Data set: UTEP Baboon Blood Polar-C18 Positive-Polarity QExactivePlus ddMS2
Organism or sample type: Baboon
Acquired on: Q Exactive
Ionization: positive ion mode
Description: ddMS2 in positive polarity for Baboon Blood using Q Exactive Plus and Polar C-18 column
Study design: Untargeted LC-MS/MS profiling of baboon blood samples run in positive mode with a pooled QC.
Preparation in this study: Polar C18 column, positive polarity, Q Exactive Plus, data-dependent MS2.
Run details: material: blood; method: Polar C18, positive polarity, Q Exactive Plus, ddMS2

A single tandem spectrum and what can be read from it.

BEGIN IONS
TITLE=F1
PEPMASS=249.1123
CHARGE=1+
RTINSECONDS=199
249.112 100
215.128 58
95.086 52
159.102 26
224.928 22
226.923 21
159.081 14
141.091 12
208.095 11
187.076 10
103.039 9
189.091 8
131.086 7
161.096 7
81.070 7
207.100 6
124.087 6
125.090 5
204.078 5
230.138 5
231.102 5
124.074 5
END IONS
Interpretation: Ion formula probably C14H17O4+.
